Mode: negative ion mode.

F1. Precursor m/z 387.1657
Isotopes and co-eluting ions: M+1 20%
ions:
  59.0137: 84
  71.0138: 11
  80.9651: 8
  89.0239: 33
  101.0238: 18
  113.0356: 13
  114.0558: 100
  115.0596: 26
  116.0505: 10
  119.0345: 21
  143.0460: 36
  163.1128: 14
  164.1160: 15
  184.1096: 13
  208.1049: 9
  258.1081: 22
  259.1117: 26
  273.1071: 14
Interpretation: C18H27O9-; most likely C18H28O9 as [M-H]-. No structure assigned. Some main peaks are unassigned, so the spectrum may be mixed. tR 3.5 min. Energy setting: 30.

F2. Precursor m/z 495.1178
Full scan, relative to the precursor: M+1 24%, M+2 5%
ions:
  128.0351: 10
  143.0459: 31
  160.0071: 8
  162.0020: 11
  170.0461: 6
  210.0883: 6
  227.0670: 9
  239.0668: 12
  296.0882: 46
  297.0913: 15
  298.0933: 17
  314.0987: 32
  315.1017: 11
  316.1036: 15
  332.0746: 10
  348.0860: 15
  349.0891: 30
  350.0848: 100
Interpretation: Fragments with one fitting formula: 143.0459 C5H7N2O3-, 128.0351 C5H6NO3-. No formula scored well. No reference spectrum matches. tR 3.5 min. Energy setting: 30.

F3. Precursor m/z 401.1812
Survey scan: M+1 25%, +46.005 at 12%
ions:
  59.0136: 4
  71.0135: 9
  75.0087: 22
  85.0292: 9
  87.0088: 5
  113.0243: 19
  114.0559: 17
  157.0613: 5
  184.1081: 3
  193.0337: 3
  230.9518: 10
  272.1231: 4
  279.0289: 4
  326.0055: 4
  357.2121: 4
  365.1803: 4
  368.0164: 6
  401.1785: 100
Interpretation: C19H29O9-; most likely C19H30O9 as [M-H]-. No structure assigned. tR 3.5 min. Energy setting: 30.

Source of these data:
Source: Mus musculus
Mass spectrometer: Thermo Orbitrap Exploris 120
Sample metadata: time: 8 weeks; dose: 24 mg/kg; extract: 80% methanol-water; strain: C57BL/6J; material: ileal contents; treatment: sodium fluoride (gavage)
Project: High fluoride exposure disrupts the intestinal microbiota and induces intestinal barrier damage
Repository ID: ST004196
